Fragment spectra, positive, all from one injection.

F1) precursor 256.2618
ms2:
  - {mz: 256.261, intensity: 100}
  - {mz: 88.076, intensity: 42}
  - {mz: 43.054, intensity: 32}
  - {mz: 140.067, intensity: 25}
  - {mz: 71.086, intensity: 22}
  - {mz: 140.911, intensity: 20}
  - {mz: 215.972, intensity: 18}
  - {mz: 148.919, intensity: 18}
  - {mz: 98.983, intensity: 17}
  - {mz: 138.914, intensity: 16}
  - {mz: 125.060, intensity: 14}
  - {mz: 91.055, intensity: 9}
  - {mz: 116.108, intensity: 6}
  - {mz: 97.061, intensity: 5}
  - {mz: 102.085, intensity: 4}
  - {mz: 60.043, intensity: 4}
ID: Small ions: 88.076 C4H10NO+, 60.043 C2H6NO+, 43.054 C3H7+. No formula scored well. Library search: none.

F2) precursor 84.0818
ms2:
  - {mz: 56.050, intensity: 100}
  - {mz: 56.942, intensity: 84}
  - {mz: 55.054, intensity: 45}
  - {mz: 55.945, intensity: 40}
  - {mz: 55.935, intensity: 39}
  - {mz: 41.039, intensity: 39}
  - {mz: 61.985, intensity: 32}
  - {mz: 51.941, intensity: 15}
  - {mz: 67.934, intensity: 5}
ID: C5H10N+; most likely C5H9N as [M+H]+. No structure assigned.

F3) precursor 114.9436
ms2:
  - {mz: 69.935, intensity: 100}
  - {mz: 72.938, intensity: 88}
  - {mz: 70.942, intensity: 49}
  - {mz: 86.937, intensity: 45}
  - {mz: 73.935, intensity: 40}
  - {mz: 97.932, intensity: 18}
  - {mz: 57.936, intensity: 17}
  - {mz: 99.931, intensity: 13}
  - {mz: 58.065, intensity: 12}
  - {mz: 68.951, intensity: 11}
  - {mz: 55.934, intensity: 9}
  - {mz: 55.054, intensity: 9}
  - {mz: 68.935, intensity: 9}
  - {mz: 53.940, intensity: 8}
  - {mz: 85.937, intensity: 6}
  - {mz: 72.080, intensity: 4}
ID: Likely inorganic or metal-containing ion. (p = 0.80).

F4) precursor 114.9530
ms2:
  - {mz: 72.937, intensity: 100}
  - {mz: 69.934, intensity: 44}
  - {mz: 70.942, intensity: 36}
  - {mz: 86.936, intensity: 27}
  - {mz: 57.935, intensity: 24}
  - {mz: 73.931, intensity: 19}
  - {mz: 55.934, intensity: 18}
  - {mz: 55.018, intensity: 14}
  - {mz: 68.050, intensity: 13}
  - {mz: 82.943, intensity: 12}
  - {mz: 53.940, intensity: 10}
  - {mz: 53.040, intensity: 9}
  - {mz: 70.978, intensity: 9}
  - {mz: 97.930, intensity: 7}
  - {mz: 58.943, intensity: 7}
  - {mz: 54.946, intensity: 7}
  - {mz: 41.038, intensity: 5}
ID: Likely inorganic or metal-containing ion. (p = 0.80).

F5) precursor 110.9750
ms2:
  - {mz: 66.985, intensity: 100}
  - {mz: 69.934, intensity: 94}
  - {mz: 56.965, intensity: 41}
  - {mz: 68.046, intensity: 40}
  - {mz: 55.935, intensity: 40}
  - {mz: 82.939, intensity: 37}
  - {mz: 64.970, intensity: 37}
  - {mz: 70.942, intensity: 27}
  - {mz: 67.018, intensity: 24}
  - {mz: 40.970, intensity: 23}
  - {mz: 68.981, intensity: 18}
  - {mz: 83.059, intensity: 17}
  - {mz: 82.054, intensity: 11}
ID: Precursor loses CO2 to 66.985, CH2O2 to 64.970. No formula scored well. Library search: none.

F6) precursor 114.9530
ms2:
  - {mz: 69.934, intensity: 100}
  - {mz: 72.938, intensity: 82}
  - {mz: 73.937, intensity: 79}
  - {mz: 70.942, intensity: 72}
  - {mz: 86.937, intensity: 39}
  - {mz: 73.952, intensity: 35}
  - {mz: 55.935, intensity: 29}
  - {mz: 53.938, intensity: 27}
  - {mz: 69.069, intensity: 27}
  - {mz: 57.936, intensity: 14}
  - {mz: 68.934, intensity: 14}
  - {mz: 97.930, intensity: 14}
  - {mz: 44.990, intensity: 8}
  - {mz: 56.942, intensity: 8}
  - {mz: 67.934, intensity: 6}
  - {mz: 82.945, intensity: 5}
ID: Likely inorganic or metal-containing ion. (p = 0.80).

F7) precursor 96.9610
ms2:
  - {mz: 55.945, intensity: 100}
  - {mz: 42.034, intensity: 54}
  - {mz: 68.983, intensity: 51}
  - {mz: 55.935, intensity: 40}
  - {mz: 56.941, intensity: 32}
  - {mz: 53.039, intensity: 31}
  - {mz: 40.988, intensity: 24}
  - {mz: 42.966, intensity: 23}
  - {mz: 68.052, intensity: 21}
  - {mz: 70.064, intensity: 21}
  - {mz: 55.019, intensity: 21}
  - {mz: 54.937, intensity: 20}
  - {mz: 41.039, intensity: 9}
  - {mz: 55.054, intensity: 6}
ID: No formula scored well. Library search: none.

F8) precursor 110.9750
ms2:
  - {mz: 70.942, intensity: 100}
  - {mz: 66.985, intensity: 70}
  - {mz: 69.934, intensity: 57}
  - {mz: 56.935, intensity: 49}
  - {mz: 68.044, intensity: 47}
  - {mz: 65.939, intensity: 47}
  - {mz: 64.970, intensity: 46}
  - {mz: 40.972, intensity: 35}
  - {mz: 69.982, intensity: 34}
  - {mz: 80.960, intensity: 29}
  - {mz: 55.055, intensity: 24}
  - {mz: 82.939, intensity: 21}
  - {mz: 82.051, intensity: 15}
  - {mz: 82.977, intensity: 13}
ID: Precursor loses CO2 to 66.985, CH2O2 to 64.970. No formula scored well. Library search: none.

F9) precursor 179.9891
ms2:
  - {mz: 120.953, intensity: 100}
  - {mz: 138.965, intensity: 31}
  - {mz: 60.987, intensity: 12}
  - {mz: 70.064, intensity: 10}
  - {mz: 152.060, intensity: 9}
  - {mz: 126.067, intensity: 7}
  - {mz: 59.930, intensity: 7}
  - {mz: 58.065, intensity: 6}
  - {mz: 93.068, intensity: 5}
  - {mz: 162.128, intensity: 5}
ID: No formula scored well. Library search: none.

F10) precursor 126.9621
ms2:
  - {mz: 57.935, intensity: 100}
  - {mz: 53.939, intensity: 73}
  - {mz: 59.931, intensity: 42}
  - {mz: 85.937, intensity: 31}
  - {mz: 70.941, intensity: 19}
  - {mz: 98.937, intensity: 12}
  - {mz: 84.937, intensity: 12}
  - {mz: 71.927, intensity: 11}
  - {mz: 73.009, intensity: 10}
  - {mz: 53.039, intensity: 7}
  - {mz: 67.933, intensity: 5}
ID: Likely inorganic or metal-containing ion. (p = 0.80).

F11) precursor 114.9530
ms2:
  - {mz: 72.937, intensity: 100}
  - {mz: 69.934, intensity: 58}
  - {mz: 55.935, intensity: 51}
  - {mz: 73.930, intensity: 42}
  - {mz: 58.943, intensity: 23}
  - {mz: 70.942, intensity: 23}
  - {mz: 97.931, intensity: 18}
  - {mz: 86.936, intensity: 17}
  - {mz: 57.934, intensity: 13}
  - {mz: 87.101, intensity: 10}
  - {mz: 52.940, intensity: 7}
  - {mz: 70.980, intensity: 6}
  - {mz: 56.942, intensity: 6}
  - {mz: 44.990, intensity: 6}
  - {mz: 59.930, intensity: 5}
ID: Likely inorganic or metal-containing ion. (p = 0.80).

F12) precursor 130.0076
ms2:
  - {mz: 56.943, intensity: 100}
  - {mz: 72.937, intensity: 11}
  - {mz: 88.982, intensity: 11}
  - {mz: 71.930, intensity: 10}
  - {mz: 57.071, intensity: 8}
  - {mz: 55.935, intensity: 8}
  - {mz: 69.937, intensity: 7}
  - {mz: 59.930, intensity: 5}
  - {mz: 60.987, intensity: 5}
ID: Likely inorganic or metal-containing ion. (p = 0.80).

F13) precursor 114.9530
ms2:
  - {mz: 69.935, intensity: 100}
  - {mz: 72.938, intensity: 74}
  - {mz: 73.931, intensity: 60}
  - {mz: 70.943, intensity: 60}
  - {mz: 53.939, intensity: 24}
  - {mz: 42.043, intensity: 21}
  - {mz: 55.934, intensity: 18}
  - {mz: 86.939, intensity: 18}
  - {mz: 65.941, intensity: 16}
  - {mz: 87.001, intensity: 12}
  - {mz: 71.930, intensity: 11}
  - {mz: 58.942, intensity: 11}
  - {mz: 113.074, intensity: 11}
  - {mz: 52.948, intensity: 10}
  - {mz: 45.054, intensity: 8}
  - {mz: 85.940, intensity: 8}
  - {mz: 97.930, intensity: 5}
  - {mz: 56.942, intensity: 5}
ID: Likely inorganic or metal-containing ion. (p = 0.80).

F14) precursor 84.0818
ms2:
  - {mz: 55.935, intensity: 100}
  - {mz: 56.049, intensity: 92, label: "C3H6N+"}
  - {mz: 41.038, intensity: 57, label: "C3H5+"}
  - {mz: 51.941, intensity: 55}
  - {mz: 69.057, intensity: 43}
  - {mz: 68.049, intensity: 36, label: "C4H6N+"}
  - {mz: 56.943, intensity: 34}
  - {mz: 55.053, intensity: 24, label: "C4H7+"}
  - {mz: 57.933, intensity: 12}
ID: C5H10N+; most likely C5H9N as [M+H]+. No structure assigned. (p = 0.83).
Ranked candidates for C5H9N [M+H]+: Pentanenitrile, CCCCC#N: 0.21; 1,2,3,6-Tetrahydropyridine, C1=CCNCC1: 0.08; Tetrahydropyridine, C1=CNCCC1: 0.03; other: 0.68

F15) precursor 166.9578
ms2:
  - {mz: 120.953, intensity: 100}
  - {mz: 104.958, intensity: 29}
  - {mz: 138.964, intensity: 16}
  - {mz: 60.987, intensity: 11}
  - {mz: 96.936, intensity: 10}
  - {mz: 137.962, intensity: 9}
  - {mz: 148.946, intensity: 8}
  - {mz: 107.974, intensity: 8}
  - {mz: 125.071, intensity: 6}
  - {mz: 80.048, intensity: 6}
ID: Likely inorganic or metal-containing ion. (p = 0.80).

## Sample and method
Organism or sample type: Homo sapiens
MS platform: 6545 Q-TOF LC/MS
Title: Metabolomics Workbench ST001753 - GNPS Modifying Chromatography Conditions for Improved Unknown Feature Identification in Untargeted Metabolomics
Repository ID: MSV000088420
